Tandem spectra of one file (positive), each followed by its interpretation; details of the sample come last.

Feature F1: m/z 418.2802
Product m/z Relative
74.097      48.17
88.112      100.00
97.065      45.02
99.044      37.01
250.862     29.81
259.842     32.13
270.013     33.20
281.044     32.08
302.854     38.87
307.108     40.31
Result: Ion formula probably C21H40NO7+. A better scan would help confirm this. The spectrum may be mixed. Observed at 3.0 min. Collision energy 30.
Peak formulas, by exact mass: 74.097 C4H12N+; 88.112 C5H14N+; 97.065 C6H9O+; 99.044 C5H7O2+

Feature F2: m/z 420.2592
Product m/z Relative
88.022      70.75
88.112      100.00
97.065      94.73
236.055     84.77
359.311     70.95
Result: Ion formula probably C20H38NO8+. A better scan would help confirm this. Much of the strong signal is not assigned to this ion. Observed at 3.1 min. Collision energy 30.

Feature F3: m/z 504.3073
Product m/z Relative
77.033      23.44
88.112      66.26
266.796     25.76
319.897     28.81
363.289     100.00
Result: Ion C25H47NO7P+, likely [M+H]+ of C25H46NO7P; structure open. A better scan would help confirm this. The spectrum may be mixed. Observed at 3.0 min. Collision energy 30.
Peak formulas, by exact mass: 88.112 C5H14N+; 363.289 C23H39O3+

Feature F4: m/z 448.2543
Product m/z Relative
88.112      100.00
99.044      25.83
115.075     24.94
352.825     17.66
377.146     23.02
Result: Low-mass fragments fit 115.075 C6H11O2+, 99.044 C5H7O2+, 88.112 C5H14N+. The spectrum may be mixed. Observed at 3.0 min. Collision energy 30.

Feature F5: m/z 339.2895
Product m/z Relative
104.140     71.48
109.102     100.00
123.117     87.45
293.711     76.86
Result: Composition C21H39O3+; not identified further. A better scan would help confirm this. The spectrum may be mixed. Observed at 3.1 min. Collision energy 30.
Candidates for C21H38O3 [M+H]+, with the chance of each: Ilanefuranone, CCCCCCCCCCCCCCC1(C)OC(CCO)=CC1=O, p=15%; 3-hexadecylidene-5-(hydroxymethyl)oxolan-2-one, CCCCCCCCCCCCCCCC=C1CC(CO)OC1=O, p=3%; not listed, p=82%
Peak formulas, by exact mass: 109.102 C8H13+; 123.117 C9H15+

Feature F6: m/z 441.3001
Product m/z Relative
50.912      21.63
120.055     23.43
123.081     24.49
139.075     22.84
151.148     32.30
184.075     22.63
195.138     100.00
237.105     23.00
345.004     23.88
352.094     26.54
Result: Low-mass fragments fit 139.075 C8H11O2+, 120.055 C6H6N3+. The spectrum may be mixed. Observed at 3.0 min. Collision energy 30.

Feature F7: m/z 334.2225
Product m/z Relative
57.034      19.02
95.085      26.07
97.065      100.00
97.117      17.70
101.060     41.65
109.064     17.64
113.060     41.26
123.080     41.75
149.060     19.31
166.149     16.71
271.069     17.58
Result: Composition C16H32NO6+; not identified further. A better scan would help confirm this. The spectrum may be mixed. Observed at 3.1 min. Collision energy 30.
Peak formulas, by exact mass: 57.034 C3H5O+; 95.085 C7H11+; 97.065 C6H9O+; 101.060 C5H9O2+; 109.064 C7H9O+; 113.060 C6H9O2+; 123.080 C8H11O+; 149.060 C9H9O2+

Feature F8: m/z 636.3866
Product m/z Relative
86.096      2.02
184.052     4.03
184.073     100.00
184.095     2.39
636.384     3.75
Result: Ion formula probably C31H59NO10P+. Observed at 3.1 min. Collision energy 30.
Peak formulas, by exact mass: 184.073 C5H15NO4P+; 636.384 C31H59NO10P+ (precursor)

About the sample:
Sample origin: Caenorhabditis elegans
MS platform: Thermo Orbitrap ID-X Tribrid
Study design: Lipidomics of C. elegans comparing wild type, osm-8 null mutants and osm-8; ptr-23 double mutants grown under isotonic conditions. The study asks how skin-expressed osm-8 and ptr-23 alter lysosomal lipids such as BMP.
Genotype: osm-8(dr170) mutant
Time: day 1 adult
Medium: NGM plates with OP50, 51 mM NaCl
Method: positive mode lipidomics, C18
Material: whole worms (day 1 adults)
Study: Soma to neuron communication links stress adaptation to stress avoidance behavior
